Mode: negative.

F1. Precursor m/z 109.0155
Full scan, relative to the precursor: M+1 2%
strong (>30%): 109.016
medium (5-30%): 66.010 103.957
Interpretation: Likely formula C3H2N4O ([M-H]-, ion C3HN4O-). A better scan would help confirm this. RT 129 s. CE 40.

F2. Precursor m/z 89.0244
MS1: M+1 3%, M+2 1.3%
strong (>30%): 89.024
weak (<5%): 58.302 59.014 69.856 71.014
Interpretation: [M-H]- of C3H6O3; a weak lead is Glyceraldehyde, O=CC(O)CO or something close to it. RT 147 s. CE 30.
Chance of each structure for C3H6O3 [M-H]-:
- 30% Lactic acid, CC(O)C(=O)O
- 23% Glyceraldehyde, O=CC(O)CO
- 47% something else
Annotated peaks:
- 59.014 C2H3O2- loss of CH2O
- 71.014 C3H3O2- loss of H2O
- 89.024 C3H5O3- (precursor)

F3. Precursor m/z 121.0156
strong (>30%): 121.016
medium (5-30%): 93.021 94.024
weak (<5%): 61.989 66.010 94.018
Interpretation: Ion formula probably C4HN4O-. The spectrum may be mixed. RT 132 s. CE 40.

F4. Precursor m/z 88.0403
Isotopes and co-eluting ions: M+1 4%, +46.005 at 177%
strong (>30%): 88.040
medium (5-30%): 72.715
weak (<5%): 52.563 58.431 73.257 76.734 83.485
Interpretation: The ion is C3H6NO2-. A better scan would help confirm this. RT 126 s. CE 40.

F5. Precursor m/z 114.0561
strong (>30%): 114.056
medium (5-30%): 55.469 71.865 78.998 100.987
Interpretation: Ion formula probably C5H8NO2-. A better scan would help confirm this. RT 149 s. CE 40.

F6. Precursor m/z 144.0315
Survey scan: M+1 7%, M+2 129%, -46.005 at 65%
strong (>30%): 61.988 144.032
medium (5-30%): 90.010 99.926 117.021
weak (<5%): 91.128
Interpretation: Ion formula probably C6H2N5-. RT 134 s. CE 40.

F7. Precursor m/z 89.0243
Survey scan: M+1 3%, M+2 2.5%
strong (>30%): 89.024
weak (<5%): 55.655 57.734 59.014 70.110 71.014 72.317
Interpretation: [M-H]- of C3H6O3; a weak lead is Glyceraldehyde, O=CC(O)CO or something close to it. RT 152 s. CE 30.
Chance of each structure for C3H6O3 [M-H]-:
- 30% Lactic acid, CC(O)C(=O)O
- 23% Glyceraldehyde, O=CC(O)CO
- 47% something else
Annotated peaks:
- 59.014 C2H3O2- loss of CH2O
- 71.014 C3H3O2- loss of H2O
- 89.024 C3H5O3- (precursor)

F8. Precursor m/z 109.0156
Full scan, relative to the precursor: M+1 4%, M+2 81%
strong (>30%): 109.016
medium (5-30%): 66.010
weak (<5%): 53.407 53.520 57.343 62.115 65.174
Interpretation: The ion is C3HN4O-. A better scan would help confirm this. RT 150 s. CE 40.

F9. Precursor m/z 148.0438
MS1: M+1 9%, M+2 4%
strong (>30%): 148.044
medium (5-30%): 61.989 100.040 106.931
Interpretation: The ion is C5H10NO2S-. RT 153 s. CE 30.

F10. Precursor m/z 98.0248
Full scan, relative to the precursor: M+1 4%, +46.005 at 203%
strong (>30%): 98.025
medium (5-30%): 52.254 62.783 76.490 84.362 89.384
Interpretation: Ion formula probably C4H4NO2-. Possibly formed in the source. RT 128 s. CE 40.

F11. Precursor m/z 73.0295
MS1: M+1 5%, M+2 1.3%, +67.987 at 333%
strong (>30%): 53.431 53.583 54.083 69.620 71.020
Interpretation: The ion is C3H5O2-. Possibly formed in the source. Some main peaks are unassigned, so the spectrum may be mixed. RT 154 s. CE 20.

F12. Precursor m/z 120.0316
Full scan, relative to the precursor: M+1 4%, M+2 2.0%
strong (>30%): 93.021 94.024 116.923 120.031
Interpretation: Ion formula probably C4H2N5-. Some main peaks are unassigned, so the spectrum may be mixed. RT 151 s. CE 40.

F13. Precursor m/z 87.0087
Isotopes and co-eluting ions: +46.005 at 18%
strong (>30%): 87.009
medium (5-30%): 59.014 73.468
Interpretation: The ion is C3H3O3-. Possibly formed in the source. RT 125 s. CE 20.
Annotated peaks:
- 59.014 C2H3O2- loss of CO
- 87.009 C3H3O3- (precursor)

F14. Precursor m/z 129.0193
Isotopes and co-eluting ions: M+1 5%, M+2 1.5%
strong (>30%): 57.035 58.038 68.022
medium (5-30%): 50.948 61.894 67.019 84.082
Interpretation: The ion is C5H5O4-. Some main peaks are unassigned, so the spectrum may be mixed. RT 148 s. CE 40.

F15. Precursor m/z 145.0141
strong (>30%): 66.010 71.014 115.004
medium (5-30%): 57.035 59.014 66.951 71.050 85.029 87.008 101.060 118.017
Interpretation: The ion is C5H5O5-. The spectrum may be mixed. RT 132 s. CE 40.

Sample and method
MS platform: Thermo Orbitrap Exploris 120
Sample: run type: pooled QC; material: Colon; chromatography: HILIC; Premier ZHILIC column (2.1 × 100 mm, 1.7 μm)
Project: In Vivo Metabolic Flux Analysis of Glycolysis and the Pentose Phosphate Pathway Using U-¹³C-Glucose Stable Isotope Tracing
